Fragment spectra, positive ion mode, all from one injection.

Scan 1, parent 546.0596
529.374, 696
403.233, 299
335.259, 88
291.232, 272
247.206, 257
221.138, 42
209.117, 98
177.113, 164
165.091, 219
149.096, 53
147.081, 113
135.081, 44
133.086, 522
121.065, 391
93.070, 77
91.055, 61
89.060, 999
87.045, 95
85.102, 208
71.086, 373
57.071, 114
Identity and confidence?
Low-mass fragments fit 133.086 C6H13O3+, 121.065 C8H9O+, 93.070 C7H9+, 91.055 C7H7+, 89.060 C4H9O2+, 87.045 C4H7O2+, 85.102 C6H13+, 71.086 C5H11+. It comes off at 1.5 min.

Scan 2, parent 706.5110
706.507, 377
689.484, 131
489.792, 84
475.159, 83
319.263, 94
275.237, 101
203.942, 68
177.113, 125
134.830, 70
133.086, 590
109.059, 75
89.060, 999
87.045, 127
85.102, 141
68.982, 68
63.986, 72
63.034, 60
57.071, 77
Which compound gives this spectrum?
Ion C37H72NO11+, likely [M+NH4]+ of C37H68O11; structure open. (p = 0.89). It comes off at 1.8 min.
Candidates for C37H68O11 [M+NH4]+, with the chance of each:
- CCCCCCCCCCCc1ccc(OCCOCCOCCOCCOCCOCCOCCOCCOCCOCCO)cc1 (in silico) (0.15)
- not listed (0.85)
Assigned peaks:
- 706.507: C37H72NO11+ (precursor)
- 689.484: C37H69O11+ (NH3 lost)
- 275.237: C19H31O+
- 87.045: C4H7O2+
- 85.102: C6H13+
- 57.071: C4H9+

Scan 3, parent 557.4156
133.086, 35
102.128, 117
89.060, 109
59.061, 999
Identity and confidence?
Tentative composition C30H57N2O7+. This ion alone may not settle the call. (p = 0.77). It comes off at 1.7 min.
Assigned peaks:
- 102.128: C6H16N+
- 59.061: C2H7N2+

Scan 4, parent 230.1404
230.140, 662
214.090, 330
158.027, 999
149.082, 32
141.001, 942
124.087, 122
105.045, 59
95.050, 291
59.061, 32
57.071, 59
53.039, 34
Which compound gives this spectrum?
Low-mass fragments fit 124.087 C6H10N3+, 105.045 C6H5N2+, 95.050 C6H7O+. It comes off at 2.2 min.

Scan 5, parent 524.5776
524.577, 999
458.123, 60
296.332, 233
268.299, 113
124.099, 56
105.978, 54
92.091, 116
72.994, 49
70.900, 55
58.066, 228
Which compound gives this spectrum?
Tentative composition C35H74NO+. It comes off at 10.5 min.

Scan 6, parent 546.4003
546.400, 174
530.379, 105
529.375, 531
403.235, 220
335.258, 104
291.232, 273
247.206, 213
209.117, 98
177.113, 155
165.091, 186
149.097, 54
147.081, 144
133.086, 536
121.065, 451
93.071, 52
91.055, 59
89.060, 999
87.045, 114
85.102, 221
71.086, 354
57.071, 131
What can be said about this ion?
[M+NH4]+ of C29H52O8; a weak lead is CCCCCCCCCc1ccc(OCCOCCOCCOCCOCCOCCOCCO)cc1 or something close to it. Likely class: Benzene and substituted derivatives. (p = 0.52). It comes off at 1.5 min.
Candidates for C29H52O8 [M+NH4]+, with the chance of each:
- CCCCCCCCCc1ccc(OCCOCCOCCOCCOCCOCCOCCO)cc1 (0.22)
- CCCCCCC(C)(C)c1ccc(OCCOCCOCCOCCOCCOCCOCCO)cc1 (0.18)
- not listed (0.60)
Assigned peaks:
- 546.400: C29H56NO8+ (precursor)
- 529.375: C29H53O8+ (NH3 lost)
- 403.235: C20H35O8+ (C9H21N lost)
- 291.232: C19H31O2+
- 247.206: C17H27O+
- 209.117: C12H17O3+
- 165.091: C10H13O2+
- 149.097: C10H13O+
- 147.081: C10H11O+
- 121.065: C8H9O+
- 93.071: C7H9+
- 91.055: C7H7+
- 87.045: C4H7O2+
- 85.102: C6H13+
- 71.086: C5H11+
- 57.071: C4H9+

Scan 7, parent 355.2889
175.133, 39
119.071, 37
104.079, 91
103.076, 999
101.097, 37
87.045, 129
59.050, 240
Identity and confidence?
Ion C17H40NO6+, likely [M+NH4]+ of C17H36O6; structure open. The selected precursor is its M+1 isotope peak. (p = 0.82). It comes off at 13.1 min.

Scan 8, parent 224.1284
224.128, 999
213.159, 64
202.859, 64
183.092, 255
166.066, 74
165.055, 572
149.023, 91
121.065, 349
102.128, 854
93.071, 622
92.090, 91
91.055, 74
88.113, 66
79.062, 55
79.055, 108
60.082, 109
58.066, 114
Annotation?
Composition C12H18NO3+; not identified further. (p = 1.00). It comes off at 2.2 min.
Assigned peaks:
- 224.128: C12H18NO3+ (precursor)
- 165.055: C9H9O3+ (C3H9N lost)
- 121.065: C8H9O+ (C4H9NO2 lost)
- 93.071: C7H9+ (C5H9NO3 lost)
- 91.055: C7H7+ (C5H11NO3 lost)
- 88.113: C5H14N+ (C7H4O3 lost)
- 79.055: C6H7+ (C6H11NO3 lost)
- 60.082: C3H10N+ (C9H8O3 lost)
- 58.066: C3H8N+ (C9H10O3 lost)

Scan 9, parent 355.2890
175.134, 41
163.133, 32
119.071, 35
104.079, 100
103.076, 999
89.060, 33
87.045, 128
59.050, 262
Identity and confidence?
Ion C17H40NO6+, likely [M+NH4]+ of C17H36O6; structure open. The selected precursor is its M+1 isotope peak. (p = 0.78). It comes off at 7.7 min.

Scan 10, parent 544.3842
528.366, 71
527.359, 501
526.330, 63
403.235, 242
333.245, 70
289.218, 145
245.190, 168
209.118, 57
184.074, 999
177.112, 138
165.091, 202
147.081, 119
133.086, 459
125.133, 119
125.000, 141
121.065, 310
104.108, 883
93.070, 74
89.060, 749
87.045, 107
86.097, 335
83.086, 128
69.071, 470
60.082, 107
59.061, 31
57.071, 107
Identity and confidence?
Losses from the precursor: NH3 to 527.359. Low-mass fragments fit 133.086 C6H13O3+, 125.133 C9H17+, 121.065 C8H9O+, 104.108 C5H14NO+, 93.070 C7H9+, 89.060 C4H9O2+, 87.045 C4H7O2+, 86.097 C5H12N+, 83.086 C6H11+, 69.071 C5H9+. It comes off at 1.4 min.

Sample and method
Organism: Homo sapiens
Method: positive mode (ESI+)
Extract: chloroform/methanol (2:1)
Material: plasma
Dataset: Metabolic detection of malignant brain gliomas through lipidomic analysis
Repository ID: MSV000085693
